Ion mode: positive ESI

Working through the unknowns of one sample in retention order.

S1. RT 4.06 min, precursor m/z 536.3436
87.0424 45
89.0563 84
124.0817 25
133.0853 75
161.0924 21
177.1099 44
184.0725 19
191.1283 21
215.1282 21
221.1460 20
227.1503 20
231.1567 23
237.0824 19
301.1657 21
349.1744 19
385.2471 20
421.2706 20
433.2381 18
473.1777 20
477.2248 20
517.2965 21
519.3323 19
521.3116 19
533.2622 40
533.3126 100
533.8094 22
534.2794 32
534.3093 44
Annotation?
Tentative composition C26H50NO10+.

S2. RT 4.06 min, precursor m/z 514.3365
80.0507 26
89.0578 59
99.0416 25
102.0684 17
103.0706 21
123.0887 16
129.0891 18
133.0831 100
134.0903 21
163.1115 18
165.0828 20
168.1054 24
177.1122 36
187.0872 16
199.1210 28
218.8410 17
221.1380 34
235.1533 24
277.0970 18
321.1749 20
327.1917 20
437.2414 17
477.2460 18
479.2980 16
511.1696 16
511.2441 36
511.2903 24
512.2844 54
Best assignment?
Tentative composition C27H48NO8+. This scan alone may not settle the call.

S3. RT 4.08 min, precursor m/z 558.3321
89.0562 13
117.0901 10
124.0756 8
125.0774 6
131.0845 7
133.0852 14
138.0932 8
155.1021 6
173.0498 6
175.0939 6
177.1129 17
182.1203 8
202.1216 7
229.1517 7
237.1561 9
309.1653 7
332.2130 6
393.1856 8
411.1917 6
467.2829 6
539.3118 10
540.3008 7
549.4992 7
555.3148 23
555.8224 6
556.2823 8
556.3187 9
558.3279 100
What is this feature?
By mass alone: 131.0845 C10H11+, 117.0901 C6H13O2+.

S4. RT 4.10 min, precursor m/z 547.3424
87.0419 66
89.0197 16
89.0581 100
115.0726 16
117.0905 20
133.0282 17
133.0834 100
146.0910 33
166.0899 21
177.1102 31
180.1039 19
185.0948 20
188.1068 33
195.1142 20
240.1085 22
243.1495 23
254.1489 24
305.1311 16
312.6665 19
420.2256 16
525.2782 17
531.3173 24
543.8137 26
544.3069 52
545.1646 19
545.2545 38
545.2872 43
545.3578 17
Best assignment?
By mass alone: 146.0910 C5H12N3O2+, 117.0905 C6H13O2+.

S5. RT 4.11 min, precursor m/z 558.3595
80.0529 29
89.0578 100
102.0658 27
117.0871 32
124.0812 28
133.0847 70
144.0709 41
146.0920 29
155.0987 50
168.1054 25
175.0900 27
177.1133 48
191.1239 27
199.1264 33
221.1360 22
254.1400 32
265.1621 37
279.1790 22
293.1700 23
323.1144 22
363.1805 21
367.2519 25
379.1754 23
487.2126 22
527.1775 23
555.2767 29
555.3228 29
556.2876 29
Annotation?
Unknown.

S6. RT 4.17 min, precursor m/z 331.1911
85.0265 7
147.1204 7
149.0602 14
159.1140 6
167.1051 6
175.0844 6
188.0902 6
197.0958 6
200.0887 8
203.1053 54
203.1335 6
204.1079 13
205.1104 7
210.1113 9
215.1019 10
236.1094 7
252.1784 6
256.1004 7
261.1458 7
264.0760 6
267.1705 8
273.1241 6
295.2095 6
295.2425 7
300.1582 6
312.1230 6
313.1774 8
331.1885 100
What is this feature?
C20H27O4+; most likely C20H26O4 as [M+H]+. No structure assigned.

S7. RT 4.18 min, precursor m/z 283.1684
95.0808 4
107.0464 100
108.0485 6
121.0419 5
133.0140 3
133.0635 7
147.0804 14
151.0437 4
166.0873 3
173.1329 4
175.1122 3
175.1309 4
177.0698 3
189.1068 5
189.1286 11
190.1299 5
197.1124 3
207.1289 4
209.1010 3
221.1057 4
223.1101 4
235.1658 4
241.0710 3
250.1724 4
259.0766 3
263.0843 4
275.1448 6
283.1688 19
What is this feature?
Composition C19H23O2+; not identified further. This scan alone may not settle the call. Some main peaks are unassigned, so the spectrum may be mixed.

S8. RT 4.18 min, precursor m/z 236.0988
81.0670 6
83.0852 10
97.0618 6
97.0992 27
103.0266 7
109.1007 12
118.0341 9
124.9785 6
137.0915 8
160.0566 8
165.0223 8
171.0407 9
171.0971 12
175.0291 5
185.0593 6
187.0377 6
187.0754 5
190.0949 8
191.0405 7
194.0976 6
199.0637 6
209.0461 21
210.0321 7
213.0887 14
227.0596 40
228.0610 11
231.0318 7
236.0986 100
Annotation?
Mass differences fit C2H7N to 191.0405. By mass alone: 83.0852 C6H11+.
